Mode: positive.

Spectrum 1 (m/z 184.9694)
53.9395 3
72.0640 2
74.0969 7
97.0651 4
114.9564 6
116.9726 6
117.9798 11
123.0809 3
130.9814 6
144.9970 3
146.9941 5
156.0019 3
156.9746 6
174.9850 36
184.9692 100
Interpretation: Likely inorganic or metal-containing ion. Eluted at 49 s.

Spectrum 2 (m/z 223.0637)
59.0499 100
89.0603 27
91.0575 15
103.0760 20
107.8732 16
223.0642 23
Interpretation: By mass alone: 103.0760 C5H11O2+, 89.0603 C4H9O2+. Commonly read as 89.0603 (polyethylene glycol unit), though other structures fit. No formula scored well. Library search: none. Eluted at 147 s.

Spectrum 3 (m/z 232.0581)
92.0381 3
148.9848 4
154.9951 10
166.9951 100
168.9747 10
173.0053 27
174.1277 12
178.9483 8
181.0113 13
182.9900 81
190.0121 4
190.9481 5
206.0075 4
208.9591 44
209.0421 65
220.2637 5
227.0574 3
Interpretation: Ion formula C10H11NNaO4+; adduct and structure open. Another ion of the same compound would help confirm this. Much of the strong signal is not assigned to this ion. Eluted at 49 s.

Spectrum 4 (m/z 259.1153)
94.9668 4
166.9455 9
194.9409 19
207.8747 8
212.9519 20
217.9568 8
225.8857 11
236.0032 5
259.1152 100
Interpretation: Likely inorganic or metal-containing ion. Eluted at 148 s.

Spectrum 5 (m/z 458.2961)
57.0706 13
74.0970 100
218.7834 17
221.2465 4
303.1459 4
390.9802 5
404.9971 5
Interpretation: By mass alone: 74.0970 C4H12N+. Formula candidates: C20H44NO10+, score 0.24. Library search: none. Eluted at 175 s.

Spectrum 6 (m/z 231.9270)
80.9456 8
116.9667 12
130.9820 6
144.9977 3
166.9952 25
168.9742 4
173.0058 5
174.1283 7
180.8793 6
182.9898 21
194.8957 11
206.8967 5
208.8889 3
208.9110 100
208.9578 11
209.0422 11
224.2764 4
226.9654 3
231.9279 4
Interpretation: Likely inorganic or metal-containing ion. Eluted at 45 s.

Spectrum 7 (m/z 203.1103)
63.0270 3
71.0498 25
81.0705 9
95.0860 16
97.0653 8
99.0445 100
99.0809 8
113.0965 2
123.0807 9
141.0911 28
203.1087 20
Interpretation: Tentative composition C10H19O2S+. Eluted at 39 s.
Assigned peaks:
- 71.0498: C4H7O+
- 81.0705: C6H9+
- 95.0860: C7H11+
- 97.0653: C6H9O+
- 99.0445: C5H7O2+
- 99.0809: C6H11O+
- 123.0807: C8H11O+
- 141.0911: C8H13O2+
- 203.1087: C10H19O2S+ precursor

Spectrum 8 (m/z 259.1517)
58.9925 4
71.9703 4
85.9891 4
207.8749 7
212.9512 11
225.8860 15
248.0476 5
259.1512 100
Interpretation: Ion formula C11H24NaO5+; adduct and structure open. Another ion of the same compound would help confirm this. Eluted at 182 s.

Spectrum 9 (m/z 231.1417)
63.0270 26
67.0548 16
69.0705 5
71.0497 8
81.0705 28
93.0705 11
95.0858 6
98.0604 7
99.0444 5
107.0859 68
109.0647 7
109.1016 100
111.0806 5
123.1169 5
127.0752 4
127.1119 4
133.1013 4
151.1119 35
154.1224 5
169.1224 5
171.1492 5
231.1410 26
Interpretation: Tentative composition C12H23O2S+. The call may need more than this one scan. Eluted at 39 s.
Assigned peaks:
- 63.0270: C2H7S+
- 67.0548: C5H7+
- 69.0705: C5H9+
- 71.0497: C4H7O+
- 81.0705: C6H9+
- 93.0705: C7H9+
- 95.0858: C7H11+
- 99.0444: C5H7O2+
- 107.0859: C8H11+
- 109.0647: C7H9O+
- 109.1016: C8H13+
- 111.0806: C7H11O+
- 123.1169: C9H15+
- 127.1119: C8H15O+
- 151.1119: C10H15O+
- 169.1224: C10H17O2+
- 231.1410: C12H23O2S+ precursor

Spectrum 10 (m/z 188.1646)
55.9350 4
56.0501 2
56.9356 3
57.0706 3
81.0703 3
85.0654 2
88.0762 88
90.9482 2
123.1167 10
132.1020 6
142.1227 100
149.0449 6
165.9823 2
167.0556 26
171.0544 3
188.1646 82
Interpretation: Ion C10H22NO2+, likely [M+H]+ of C10H21NO2; structure open. Eluted at 140 s.
Assigned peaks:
- 88.0762: C4H10NO+
- 123.1167: C9H15+
- 132.1020: C6H14NO2+
- 142.1227: C8H16NO+
- 188.1646: C10H22NO2+ precursor

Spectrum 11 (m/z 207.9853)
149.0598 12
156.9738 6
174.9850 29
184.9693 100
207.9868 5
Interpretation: Likely inorganic or metal-containing ion. Eluted at 57 s.

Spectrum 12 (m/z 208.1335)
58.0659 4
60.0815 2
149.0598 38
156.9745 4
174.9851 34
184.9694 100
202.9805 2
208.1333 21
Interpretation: Ion formula C12H18NO2+; adduct and structure open. This scan alone may not settle the call. Much of the strong signal is not assigned to this ion. Eluted at 40 s.

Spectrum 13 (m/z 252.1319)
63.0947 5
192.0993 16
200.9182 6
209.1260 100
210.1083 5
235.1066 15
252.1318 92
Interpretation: Tentative composition C10H19N3NaO3+. Eluted at 183 s.
Assigned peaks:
- 192.0993: C9H15NNaO2+
- 209.1260: C9H18N2NaO2+
- 235.1066: C10H16N2NaO3+
- 252.1318: C10H19N3NaO3+ precursor

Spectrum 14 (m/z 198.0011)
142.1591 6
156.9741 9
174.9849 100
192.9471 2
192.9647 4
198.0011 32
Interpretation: Likely calcium adduct ion: CaC5H8N3OS+. Eluted at 62 s.

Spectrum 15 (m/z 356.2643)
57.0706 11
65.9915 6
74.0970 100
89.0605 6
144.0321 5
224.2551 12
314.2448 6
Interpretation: By mass alone: 89.0605 C4H9O2+, 74.0970 C4H12N+. No formula scored well. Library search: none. Eluted at 119 s.

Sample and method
Acquired on: Q Exactive HF
Study design: Non-targeted LC-MS/MS of dissolved organic matter from kelp forest seawater (solid phase extracts) and of algal extracts from two sites. Water was sampled at benthos and mid-water positions along a series of numbered positions.
Run type: blank
Title: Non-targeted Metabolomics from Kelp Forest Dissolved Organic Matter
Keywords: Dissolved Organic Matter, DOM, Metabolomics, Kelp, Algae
